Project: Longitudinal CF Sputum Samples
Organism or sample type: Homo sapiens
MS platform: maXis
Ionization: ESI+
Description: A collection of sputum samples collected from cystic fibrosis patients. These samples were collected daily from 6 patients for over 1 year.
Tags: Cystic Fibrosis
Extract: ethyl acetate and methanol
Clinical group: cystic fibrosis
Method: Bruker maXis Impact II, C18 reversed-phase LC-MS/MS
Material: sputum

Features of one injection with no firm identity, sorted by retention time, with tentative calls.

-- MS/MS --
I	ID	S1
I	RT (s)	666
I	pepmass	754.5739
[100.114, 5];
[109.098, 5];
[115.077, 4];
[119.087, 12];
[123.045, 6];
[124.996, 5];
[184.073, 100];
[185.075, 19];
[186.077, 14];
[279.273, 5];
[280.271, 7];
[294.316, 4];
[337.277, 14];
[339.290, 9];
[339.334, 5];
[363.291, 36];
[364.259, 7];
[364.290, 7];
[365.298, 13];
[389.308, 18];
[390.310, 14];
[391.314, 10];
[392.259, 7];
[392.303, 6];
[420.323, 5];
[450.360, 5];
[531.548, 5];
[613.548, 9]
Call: Tentative composition C43H81NO7P+. Class: Glycerophospholipids.
Peaks:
  531.548 C37H71O+
  420.323 C22H47NO4P+
  389.308 C28H39N+•
  363.291 C26H37N+•
  339.290 C21H39O3+
  337.277 C24H35N+•

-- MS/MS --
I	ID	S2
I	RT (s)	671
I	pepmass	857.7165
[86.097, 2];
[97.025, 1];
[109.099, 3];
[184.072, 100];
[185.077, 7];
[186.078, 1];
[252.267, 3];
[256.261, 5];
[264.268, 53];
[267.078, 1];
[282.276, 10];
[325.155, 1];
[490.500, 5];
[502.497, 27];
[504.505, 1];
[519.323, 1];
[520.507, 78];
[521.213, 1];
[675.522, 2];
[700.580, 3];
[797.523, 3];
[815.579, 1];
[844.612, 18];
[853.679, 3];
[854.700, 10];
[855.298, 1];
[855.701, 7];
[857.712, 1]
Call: A weak lead: PC O-42:2, C50H98NO7P, [M+H]+. The selected precursor is its M+1 isotope peak.

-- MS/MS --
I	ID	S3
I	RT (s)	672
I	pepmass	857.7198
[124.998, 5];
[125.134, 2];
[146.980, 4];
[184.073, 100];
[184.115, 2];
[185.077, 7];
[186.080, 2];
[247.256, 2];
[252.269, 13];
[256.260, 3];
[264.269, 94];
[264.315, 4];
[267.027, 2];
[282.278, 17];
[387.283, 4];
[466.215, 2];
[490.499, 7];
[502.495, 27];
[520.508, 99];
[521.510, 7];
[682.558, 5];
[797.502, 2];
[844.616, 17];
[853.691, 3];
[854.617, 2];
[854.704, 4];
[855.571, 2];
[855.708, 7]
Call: A weak lead: PC O-42:2, C50H98NO7P, [M+H]+. The selected precursor is its M+1 isotope peak.

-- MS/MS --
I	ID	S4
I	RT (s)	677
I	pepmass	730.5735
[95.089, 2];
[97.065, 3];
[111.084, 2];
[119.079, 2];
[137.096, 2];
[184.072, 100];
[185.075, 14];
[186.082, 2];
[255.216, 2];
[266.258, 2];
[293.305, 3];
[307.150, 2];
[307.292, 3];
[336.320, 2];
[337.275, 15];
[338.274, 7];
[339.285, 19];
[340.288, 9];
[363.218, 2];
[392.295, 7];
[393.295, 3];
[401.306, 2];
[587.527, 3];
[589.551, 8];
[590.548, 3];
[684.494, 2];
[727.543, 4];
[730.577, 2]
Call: Ion formula C41H81NO7P+; adduct and structure open. Class: Glycerophospholipids. This scan alone may not settle the call.
Peaks:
  730.577 C41H81NO7P+ precursor
  392.295 C27H38NO+
  337.275 C24H35N+•

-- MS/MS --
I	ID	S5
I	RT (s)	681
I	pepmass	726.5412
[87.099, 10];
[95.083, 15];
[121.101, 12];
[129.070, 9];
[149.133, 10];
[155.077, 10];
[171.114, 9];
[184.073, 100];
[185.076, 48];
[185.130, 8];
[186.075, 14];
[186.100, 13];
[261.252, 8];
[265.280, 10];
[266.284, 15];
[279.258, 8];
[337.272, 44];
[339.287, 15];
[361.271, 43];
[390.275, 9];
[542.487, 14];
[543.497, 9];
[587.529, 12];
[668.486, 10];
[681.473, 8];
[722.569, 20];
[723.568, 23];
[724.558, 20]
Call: Tentative composition C41H77NO7P+.

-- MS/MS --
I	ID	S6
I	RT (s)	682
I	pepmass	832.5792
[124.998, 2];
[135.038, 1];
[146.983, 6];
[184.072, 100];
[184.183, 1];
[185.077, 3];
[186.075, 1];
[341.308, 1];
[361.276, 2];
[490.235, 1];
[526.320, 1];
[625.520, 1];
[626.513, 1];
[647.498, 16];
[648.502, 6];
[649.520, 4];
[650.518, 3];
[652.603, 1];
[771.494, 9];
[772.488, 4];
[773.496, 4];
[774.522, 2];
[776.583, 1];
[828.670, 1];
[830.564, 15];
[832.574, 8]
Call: Likely the lipid PC 40:7 (C48H82NO8P, [M+H]+). This scan alone may not settle the call.
Peaks:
  832.574 C48H83NO8P+ precursor
  647.498 C36H72O7P+

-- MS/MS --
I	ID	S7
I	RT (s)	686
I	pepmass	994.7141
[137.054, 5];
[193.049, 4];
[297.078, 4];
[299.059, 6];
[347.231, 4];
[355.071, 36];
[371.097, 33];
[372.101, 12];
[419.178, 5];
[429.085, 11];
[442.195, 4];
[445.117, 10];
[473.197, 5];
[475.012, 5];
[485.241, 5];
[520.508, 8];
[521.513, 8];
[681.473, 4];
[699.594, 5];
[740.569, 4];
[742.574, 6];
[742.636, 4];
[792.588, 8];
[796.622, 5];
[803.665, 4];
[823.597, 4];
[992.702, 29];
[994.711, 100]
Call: Ion formula C54H101NNaO13+; adduct and structure open. This ion alone may not settle the call.

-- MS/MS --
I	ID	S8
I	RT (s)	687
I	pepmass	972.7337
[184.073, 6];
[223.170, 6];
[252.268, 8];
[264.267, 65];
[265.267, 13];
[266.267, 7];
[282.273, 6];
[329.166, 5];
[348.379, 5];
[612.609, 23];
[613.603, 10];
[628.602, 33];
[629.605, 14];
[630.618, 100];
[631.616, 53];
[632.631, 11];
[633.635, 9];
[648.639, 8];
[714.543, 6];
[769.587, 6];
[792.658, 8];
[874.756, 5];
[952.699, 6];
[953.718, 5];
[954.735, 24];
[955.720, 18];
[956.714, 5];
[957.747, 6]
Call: C54H102NO13+; most likely C54H101NO13 as [M+H]+. No structure assigned.

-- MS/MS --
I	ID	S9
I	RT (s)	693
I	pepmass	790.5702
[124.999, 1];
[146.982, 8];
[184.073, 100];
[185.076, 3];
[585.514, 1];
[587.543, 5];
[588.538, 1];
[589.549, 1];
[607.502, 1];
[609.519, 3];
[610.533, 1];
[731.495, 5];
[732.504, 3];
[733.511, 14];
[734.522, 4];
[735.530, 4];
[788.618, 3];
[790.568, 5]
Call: Tentative composition C44H82NNaO7P+. Class: Glycerophospholipids.
Peaks:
  790.568 C44H82NNaO7P+ precursor
  733.511 C41H75NaO7P+
  731.495 C41H73NaO7P+
  146.982 C2H5NaO4P+

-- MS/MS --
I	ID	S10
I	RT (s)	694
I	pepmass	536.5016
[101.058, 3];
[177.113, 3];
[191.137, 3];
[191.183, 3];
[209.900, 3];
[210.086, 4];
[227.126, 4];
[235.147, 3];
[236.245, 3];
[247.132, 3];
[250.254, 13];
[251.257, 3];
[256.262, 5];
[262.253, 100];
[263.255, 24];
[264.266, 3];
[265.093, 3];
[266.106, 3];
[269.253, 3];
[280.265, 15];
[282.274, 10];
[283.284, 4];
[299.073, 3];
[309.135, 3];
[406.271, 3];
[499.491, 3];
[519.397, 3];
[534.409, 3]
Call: A weak lead: Cer 34:2;O2, C34H65NO3, [M+H]+. This scan alone may not settle the call.
Peaks:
  262.253 C18H32N+
  256.262 C16H34NO+

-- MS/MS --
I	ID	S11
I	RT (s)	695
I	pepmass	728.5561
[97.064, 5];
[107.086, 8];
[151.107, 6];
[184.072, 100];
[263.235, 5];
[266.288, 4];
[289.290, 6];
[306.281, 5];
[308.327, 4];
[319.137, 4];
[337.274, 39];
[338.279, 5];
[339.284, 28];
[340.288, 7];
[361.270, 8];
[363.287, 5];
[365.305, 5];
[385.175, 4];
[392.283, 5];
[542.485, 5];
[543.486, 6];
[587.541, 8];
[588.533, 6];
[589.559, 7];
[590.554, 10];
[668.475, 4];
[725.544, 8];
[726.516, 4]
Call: Tentative composition C41H79NO7P+. Class: Glycerophospholipids.
Peaks:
  588.533 C38H70NO3+
  385.175 C19H30O6P+
  365.305 C23H41O3+
  363.287 C23H39O3+
  337.274 C21H37O3+
  107.086 C8H11+
  97.064 C6H9O+

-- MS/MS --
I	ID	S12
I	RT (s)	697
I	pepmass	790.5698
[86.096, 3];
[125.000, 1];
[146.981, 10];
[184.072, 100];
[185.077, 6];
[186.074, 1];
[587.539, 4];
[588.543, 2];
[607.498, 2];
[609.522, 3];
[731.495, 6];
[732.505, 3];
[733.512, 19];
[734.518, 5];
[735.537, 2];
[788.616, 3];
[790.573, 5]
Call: Tentative composition C44H82NNaO7P+. Class: Glycerophospholipids.
Peaks:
  790.573 C44H82NNaO7P+ precursor
  733.512 C41H75NaO7P+
  731.495 C41H73NaO7P+
  587.539 C39H71O3+
  146.981 C2H5NaO4P+

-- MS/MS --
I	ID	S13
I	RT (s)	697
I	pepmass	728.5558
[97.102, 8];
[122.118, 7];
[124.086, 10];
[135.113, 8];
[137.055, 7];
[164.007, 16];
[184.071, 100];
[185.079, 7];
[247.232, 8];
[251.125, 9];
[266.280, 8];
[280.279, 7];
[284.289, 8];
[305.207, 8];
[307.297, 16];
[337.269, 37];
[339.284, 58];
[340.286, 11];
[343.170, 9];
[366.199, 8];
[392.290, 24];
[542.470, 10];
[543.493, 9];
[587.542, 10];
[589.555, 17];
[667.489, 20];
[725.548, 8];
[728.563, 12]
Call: Tentative composition C41H79NO7P+. This scan alone may not settle the call.

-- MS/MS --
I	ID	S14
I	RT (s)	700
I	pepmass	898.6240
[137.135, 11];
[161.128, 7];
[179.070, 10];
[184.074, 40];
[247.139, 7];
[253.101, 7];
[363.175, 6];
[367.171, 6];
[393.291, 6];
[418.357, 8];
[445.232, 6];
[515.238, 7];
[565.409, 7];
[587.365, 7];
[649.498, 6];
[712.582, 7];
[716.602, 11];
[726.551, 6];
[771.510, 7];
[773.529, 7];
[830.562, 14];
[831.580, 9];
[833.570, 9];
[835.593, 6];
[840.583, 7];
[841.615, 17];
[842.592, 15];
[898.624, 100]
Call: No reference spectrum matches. No confident formula. Neutral losses: C5H8 to 830.562. Fragments with one fitting formula: 161.128 C7H17N2O2+.

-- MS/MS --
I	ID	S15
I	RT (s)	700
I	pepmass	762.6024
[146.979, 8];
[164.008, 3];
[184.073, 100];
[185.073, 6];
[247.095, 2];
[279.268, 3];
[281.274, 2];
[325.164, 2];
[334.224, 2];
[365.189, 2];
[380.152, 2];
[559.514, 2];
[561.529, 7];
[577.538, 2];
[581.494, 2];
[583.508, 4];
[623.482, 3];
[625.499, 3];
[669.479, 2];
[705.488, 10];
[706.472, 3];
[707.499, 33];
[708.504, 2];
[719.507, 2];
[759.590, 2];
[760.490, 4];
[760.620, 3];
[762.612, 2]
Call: Likely the lipid PC 34:0 (C42H84NO8P, [M+H]+).
Peaks:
  583.508 C39H67O3+

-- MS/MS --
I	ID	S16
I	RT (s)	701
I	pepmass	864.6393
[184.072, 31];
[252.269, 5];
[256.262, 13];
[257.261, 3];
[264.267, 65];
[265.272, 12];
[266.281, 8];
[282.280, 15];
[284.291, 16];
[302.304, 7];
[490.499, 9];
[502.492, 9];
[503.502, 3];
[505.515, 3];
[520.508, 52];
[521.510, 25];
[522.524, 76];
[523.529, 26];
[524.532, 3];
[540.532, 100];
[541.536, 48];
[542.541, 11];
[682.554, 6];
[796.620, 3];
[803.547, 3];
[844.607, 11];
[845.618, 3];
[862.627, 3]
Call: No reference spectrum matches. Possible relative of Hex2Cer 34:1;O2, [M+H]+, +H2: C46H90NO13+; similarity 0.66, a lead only. No confident formula.

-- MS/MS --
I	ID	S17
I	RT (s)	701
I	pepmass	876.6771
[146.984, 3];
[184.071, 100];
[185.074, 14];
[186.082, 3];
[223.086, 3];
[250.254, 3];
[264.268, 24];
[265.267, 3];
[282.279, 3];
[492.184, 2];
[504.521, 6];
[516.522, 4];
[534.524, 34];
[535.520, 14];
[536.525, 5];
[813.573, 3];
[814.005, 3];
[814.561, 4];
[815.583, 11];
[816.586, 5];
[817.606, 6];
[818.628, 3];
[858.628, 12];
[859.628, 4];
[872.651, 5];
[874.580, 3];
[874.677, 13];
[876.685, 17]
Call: Tentative composition C50H96NNaO7P+. This ion alone may not settle the call.

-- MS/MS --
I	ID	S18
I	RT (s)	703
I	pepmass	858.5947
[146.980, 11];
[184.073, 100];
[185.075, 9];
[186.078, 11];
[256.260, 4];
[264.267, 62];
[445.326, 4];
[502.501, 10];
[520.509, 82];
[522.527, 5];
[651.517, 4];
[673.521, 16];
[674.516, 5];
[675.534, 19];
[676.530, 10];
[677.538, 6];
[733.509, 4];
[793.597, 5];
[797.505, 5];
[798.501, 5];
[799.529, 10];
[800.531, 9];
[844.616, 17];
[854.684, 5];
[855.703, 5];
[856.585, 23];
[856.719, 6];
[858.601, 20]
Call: A weak lead: PC 42:8, C50H84NO8P, [M+H]+. This scan alone may not settle the call.
Peaks:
  858.601 C50H85NO8P+ precursor
  676.530 C44H70NO4+
  675.534 C45H71O4+
  673.521 C48H67NO+•
  520.509 C34H66NO2+

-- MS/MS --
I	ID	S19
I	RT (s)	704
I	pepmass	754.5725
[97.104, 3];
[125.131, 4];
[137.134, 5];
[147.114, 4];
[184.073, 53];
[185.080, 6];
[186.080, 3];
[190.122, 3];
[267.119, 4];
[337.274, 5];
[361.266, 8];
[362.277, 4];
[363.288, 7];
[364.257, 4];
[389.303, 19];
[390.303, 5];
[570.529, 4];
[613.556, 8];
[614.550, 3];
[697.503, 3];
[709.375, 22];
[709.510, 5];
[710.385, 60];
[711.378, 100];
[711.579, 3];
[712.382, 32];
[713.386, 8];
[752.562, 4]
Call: Tentative composition C43H81NO7P+. This scan alone may not settle the call. Much of the strong signal is not assigned to this ion.
